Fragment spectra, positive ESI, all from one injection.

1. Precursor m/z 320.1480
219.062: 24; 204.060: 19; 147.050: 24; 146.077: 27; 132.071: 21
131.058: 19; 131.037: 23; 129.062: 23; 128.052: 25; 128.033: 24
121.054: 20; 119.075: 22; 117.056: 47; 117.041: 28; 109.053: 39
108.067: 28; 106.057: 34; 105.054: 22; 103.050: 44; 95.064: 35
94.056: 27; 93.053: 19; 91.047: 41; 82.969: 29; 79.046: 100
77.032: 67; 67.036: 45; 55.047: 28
The ion is C17H22NO5+. This scan alone may not settle the call. Much of the strong signal is not assigned to this ion. RT = 84 s

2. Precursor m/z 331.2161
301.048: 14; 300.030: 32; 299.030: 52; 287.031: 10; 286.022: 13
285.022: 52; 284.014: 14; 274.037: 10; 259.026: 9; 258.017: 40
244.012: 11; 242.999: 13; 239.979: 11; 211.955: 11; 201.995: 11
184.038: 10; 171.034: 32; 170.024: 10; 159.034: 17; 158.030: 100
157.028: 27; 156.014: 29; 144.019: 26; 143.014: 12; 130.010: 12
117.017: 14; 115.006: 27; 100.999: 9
Tentative composition C23H27N2+. This scan alone may not settle the call. Much of the strong signal is not assigned to this ion. RT = 110 s

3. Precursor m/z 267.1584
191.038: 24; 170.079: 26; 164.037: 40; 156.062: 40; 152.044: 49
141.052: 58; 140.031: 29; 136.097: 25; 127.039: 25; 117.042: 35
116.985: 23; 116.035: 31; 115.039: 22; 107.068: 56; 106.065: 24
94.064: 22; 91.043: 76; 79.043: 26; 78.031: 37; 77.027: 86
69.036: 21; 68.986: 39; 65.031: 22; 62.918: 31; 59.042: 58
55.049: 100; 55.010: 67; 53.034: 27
Tentative composition C15H23O4+. This scan alone may not settle the call. Much of the strong signal is not assigned to this ion. RT = 86 s

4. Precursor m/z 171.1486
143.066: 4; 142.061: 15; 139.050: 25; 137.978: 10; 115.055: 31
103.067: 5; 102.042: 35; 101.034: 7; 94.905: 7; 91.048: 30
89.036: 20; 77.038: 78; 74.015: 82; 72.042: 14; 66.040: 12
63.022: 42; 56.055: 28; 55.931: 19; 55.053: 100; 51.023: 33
Tentative composition C9H19N2O+. This scan alone may not settle the call. RT = 99 s

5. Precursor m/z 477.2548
223.097: 31 = C12H15O4+; 187.075: 35 = C12H11O2+; 184.102: 22; 174.089: 31; 160.073: 23
159.108: 31; 159.076: 22 = C6H11N2O3+; 157.067: 24; 121.022: 43; 119.081: 26 = C4H11N2O2+
118.895: 23; 115.057: 69; 113.073: 23; 107.045: 32 = C2H7N2O3+; 106.070: 31
105.067: 34; 91.053: 50 = C7H7+; 79.052: 22; 77.035: 32; 75.057: 24
72.080: 59 = C4H10N+; 71.070: 37; 70.065: 27 = C4H8N+; 65.038: 24 = C5H5+; 60.044: 63 = C2H6NO+
57.044: 24 = C2H5N2+; 57.030: 30; 55.054: 100 = C4H7+
Tentatively CC(C)C(N)C(=O)OC1C2(C(C)C)OC2C2OC23C2(C)CCC4=C(COC4=O)C2CC2OC213 (C25H33NO7, [M+NH4]+). RT = 102 s.
Candidates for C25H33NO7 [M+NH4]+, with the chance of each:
- CC(C)C(N)C(=O)OC1C2(C(C)C)OC2C2OC23C2(C)CCC4=C(COC4=O)C2CC2OC213 (68%)
- none of these (32%)

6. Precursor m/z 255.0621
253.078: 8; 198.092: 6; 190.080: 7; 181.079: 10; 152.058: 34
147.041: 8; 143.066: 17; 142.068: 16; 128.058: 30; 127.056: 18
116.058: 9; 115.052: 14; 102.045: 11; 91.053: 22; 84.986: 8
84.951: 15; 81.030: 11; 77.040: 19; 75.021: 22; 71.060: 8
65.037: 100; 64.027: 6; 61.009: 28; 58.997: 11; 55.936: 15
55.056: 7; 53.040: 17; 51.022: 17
Tentative composition C15H11O4+. This scan alone may not settle the call. Much of the strong signal is not assigned to this ion. RT = 92 s

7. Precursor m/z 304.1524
199.058: 37; 170.056: 57; 169.059: 30; 160.081: 25; 154.065: 29 = C11H8N+
145.054: 26; 142.079: 64; 142.064: 46 = C10H8N+; 141.067: 34; 131.048: 28 = C9H7O+
130.068: 30; 128.058: 40; 128.047: 73; 118.063: 31; 117.055: 29 = C5H9O3+
116.058: 29; 115.054: 67 = C9H7+; 105.075: 33; 94.032: 25; 91.053: 75 = C7H7+
90.047: 28; 89.035: 29; 85.025: 26; 79.052: 47; 77.038: 100 = C6H5+
67.054: 36 = C5H7+; 65.039: 24 = C5H5+; 55.053: 40 = C4H7+
C17H22NO4+; most likely C17H21NO4 as [M+H]+. No structure assigned. RT = 101 s

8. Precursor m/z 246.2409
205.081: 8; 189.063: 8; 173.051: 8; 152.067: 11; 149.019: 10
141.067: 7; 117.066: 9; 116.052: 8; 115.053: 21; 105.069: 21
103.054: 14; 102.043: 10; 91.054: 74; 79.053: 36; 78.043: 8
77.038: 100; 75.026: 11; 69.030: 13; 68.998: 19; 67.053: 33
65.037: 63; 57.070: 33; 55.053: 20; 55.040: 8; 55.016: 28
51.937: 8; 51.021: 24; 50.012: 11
Tentative composition C14H32NO2+. This scan alone may not settle the call. RT = 101 s

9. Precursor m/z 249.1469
164.057: 11; 139.051: 11; 130.075: 7; 128.060: 29; 127.053: 9 = C10H7+
118.061: 6; 117.071: 17; 116.062: 11; 115.054: 39 = C9H7+; 107.047: 27 = C7H7O+
105.067: 13; 103.050: 16; 101.037: 7 = C8H5+; 95.052: 17; 94.060: 11
92.060: 6; 91.055: 44 = C7H7+; 81.067: 13; 81.034: 9 = C5H5O+; 79.052: 77 = C6H7+
78.043: 32; 77.038: 100 = C6H5+; 66.041: 8; 65.036: 17; 63.022: 12 = C5H3+
53.039: 20 = C4H5+; 52.030: 12; 51.024: 11 = C4H3+
C15H21O3+; most likely C15H20O3 as [M+H]+. No structure assigned. RT = 103 s

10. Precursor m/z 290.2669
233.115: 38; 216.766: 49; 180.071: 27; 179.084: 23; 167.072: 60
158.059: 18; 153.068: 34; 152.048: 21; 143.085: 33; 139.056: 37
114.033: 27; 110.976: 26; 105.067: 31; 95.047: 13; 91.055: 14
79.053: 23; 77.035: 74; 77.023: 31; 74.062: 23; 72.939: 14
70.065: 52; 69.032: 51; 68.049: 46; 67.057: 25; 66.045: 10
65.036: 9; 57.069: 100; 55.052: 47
The ion is C16H36NO3+. This scan alone may not settle the call. Much of the strong signal is not assigned to this ion. RT = 104 s

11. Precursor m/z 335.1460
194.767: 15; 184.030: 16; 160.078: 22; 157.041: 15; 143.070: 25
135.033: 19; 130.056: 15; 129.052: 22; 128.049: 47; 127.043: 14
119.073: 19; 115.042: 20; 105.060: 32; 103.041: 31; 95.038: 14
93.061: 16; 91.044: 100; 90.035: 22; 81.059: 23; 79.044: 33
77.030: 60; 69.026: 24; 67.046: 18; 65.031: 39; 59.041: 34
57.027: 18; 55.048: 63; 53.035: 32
Tentative composition C18H23O6+. This scan alone may not settle the call. Much of the strong signal is not assigned to this ion. RT = 98 s

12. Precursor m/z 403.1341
357.161: 14; 329.174: 18; 303.095: 23; 271.101: 17; 166.059: 18
157.064: 19 = C11H9O+; 145.064: 21 = C10H9O+; 144.054: 22; 143.056: 17; 137.058: 53 = C6H10NaO2+
135.104: 17; 133.064: 21 = C9H9O+; 129.065: 33; 119.087: 14; 119.047: 34 = C6H8NaO+
118.038: 25; 115.051: 25; 108.055: 24; 107.051: 18; 105.044: 20
95.084: 32; 91.054: 100 = C7H7+; 83.082: 26; 77.037: 18; 73.027: 53 = C3H5O2+
69.032: 23; 55.017: 26 = C3H3O+; 51.022: 14 = C4H3+
Tentative composition C19H24NaO8+. This scan alone may not settle the call. RT = 102 s

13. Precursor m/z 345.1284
176.057: 3; 168.078: 15; 158.096: 13; 144.087: 12; 143.082: 30
136.997: 25; 130.081: 4; 93.058: 18; 91.051: 43; 79.054: 54 = C6H7+
77.037: 100; 72.043: 24; 67.053: 60 = C5H7+; 56.050: 17; 55.935: 7
55.054: 60 = C4H7+; 52.941: 10
C17H22NaO6+; most likely C17H22O6 as [M+Na]+. No structure assigned. Another ion of the same compound would help confirm this. RT = 94 s

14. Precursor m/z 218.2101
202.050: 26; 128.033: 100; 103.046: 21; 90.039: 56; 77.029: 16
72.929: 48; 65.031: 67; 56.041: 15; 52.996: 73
Tentative composition C12H28NO2+. Much of the strong signal is not assigned to this ion. RT = 86 s

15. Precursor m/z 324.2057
222.105: 18; 210.102: 67 = C13H12N3+; 196.083: 44; 195.081: 66 = C14H11O+; 182.080: 43
181.071: 48; 179.056: 22; 168.069: 26; 167.072: 69; 166.061: 34
162.065: 49 = C8H8N3O+; 154.062: 41; 153.042: 22; 140.046: 40; 135.049: 18
134.070: 100 = C7H8N3+; 129.065: 19; 127.051: 18; 121.040: 92 = C6H5N2O+; 107.059: 40 = C6H7N2+
106.050: 28; 92.060: 25; 92.046: 33; 90.031: 22; 80.049: 65 = C5H6N+
79.040: 39; 77.037: 62 = C6H5+; 66.035: 26 = C4H4N+
C20H26N3O+; most likely C20H25N3O as [M+H]+. No structure assigned. RT = 105 s

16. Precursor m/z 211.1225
167.070: 79; 166.064: 53 = C12H8N+ (loss of C2H7N); 143.072: 10; 140.055: 35; 139.054: 62 = C11H7+ (loss of C3H8N2)
138.044: 10; 129.068: 12; 127.049: 9; 119.062: 12; 119.051: 15
118.065: 14 = C8H8N+ (loss of C6H7N); 117.055: 13; 115.051: 37; 102.032: 9 = C7H4N+; 91.053: 73 = C7H7+
90.035: 14 = C6H4N+; 89.035: 19; 79.054: 15 = C6H7+; 78.038: 16; 77.038: 100 = C6H5+
76.029: 8; 66.043: 9; 65.039: 76 = C5H5+; 64.016: 10 = C4H2N+; 54.034: 8 = C3H4N+
52.016: 7; 51.023: 65 = C4H3+; 50.012: 11
C14H15N2+; most likely C14H14N2 as [M+H]+. No structure assigned. RT = 112 s.
Candidates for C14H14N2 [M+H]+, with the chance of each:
- N,N-diphenylaziridin-1-amine, c1ccc(N(c2ccccc2)N2CC2)cc1 (7%)
- 2-ethenyl-1,1-diphenylhydrazine, C=CNN(c1ccccc1)c1ccccc1 (5%)
- none of these (88%)

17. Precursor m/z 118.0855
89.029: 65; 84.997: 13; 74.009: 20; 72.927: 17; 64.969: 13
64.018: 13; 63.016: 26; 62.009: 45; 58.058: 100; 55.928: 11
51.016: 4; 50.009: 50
Tentative composition C5H12NO2+. Much of the strong signal is not assigned to this ion. RT = 89 s

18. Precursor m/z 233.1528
141.064: 27; 140.052: 4; 139.051: 37; 129.071: 4; 128.065: 33
127.049: 11; 120.086: 3; 115.051: 30; 105.072: 13; 103.051: 16
102.052: 12; 92.054: 16; 91.054: 63 = C7H7+; 79.050: 8; 78.045: 5
77.038: 100 = C6H5+; 65.036: 65; 63.021: 6; 55.053: 39 = C4H7+; 55.014: 8
53.037: 15 = C4H5+; 52.022: 14; 51.023: 76 = C4H3+
The ion is C15H21O2+. This scan alone may not settle the call. RT = 109 s

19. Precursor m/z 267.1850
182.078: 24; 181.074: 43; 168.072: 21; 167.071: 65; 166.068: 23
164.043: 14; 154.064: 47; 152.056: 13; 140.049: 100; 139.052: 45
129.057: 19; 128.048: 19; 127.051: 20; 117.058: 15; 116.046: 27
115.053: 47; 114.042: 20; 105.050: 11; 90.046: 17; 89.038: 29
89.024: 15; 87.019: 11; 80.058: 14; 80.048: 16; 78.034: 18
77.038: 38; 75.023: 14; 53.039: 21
Probably not a sample metabolite as such: calcium adduct ion, CaC14H29NO+. RT = 104 s

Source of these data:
Species: Antarctic bacteria
Instrument: Agilent QTOF
Medium: ES
Treatment: lipopolysaccharide (LPS)
Study: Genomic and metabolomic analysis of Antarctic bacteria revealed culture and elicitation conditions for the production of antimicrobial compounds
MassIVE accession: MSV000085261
